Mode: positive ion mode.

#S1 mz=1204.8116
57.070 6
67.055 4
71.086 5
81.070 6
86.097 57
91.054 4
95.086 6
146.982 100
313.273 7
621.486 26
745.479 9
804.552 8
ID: Small ions: 95.086 C7H11+, 86.097 C5H12N+, 81.070 C6H9+, 57.070 C4H9+. Retention 477 s.

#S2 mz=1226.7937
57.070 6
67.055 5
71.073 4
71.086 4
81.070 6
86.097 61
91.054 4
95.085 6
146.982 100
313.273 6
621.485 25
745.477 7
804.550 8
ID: Small ions: 95.085 C7H11+, 86.097 C5H12N+, 81.070 C6H9+, 67.055 C5H7+, 57.070 C4H9+. Retention 479 s.

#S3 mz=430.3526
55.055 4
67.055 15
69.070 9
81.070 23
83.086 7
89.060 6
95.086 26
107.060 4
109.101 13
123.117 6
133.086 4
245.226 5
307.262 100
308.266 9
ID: Ion formula C24H48NO5+; adduct and structure open. Much of the strong signal is not assigned to this ion. Retention 478 s.

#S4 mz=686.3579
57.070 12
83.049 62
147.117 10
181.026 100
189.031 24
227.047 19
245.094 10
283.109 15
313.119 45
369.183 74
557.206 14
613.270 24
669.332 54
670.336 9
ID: Ion C34H58NO9P2+, likely [M+NH4]+ of C34H54O9P2; structure open. Confidence 0.79. Retention 482 s.
Fragment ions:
  57.070 C4H9+
  83.049 C5H7O+
  147.117 C11H15+
  181.026 C5H10O5P+
  189.031 C7H10O4P+
  227.047 C10H12O4P+
  245.094 C11H18O4P+
  283.109 C14H20O4P+
  313.119 C15H22O5P+
  369.183 C19H30O5P+
  557.206 C26H39O9P2+
  613.270 C30H47O9P2+ (C4H11N lost)
  669.332 C34H55O9P2+ (NH3 lost)

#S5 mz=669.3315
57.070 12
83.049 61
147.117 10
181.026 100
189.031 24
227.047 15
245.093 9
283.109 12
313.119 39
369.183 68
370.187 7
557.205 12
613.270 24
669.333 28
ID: Ion C34H55O9P2+, likely [M+H]+ of C34H54O9P2; structure open. Confidence 0.84. Retention 482 s.
Structure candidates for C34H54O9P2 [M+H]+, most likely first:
  COP(=O)(OCC1(CO)COP(=O)(Oc2ccc(C(C)(C)C)cc2C(C)(C)C)OC1)Oc1ccc(C(C)(C)C)cc1C(C)(C)C (in silico): 0.19
  none of these: 0.81
Fragment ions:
  57.070 C4H9+
  83.049 C5H7O+
  147.117 C11H15+
  181.026 C5H10O5P+
  189.031 C7H10O4P+
  227.047 C10H12O4P+
  245.093 C11H18O4P+
  283.109 C14H20O4P+
  313.119 C15H22O5P+
  369.183 C19H30O5P+
  557.205 C26H39O9P2+
  613.270 C30H47O9P2+ (C4H8 lost)
  669.333 precursor

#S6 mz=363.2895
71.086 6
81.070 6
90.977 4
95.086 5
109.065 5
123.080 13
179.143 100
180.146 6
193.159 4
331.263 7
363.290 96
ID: Tentatively methyl 11-(3,4-dimethyl-5-pentylfuran-2-yl)undec-10-enoate, CCCCCc1oc(C=CCCCCCCCCC(=O)OC)c(C)c1C or a related isomer (C23H38O3, [M+H]+). Likely class: Fatty Acyls. Confidence 0.56. Retention 479 s.
Structure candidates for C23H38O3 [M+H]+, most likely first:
  methyl 11-(3,4-dimethyl-5-pentylfuran-2-yl)undec-10-enoate, CCCCCc1oc(C=CCCCCCCCCC(=O)OC)c(C)c1C: 0.56
  none of these: 0.44
Fragment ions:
  71.086 C5H11+
  81.070 C6H9+
  95.086 C7H11+
  109.065 C7H9O+
  123.080 C8H11O+
  179.143 C12H19O+
  193.159 C13H21O+
  331.263 C22H35O2+ (CH4O lost)
  363.290 precursor

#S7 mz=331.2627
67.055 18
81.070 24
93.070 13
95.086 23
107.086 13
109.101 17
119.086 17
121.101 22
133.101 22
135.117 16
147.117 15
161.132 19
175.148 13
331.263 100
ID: Tentatively the lipid FA 22:4;O (C22H36O3, [M+H-H2O]+). Confidence 0.84. Retention 478 s.
Fragment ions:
  67.055 C5H7+
  81.070 C6H9+
  93.070 C7H9+
  95.086 C7H11+
  107.086 C8H11+
  109.101 C8H13+
  119.086 C9H11+
  121.101 C9H13+
  133.101 C10H13+
  135.117 C10H15+
  147.117 C11H15+
  161.132 C12H17+
  175.148 C13H19+
  331.263 precursor

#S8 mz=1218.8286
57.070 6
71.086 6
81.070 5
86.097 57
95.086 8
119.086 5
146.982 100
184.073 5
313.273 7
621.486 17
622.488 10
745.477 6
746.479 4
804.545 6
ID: Small ions: 95.086 C7H11+, 86.097 C5H12N+, 71.086 C5H11+, 57.070 C4H9+. Retention 481 s.
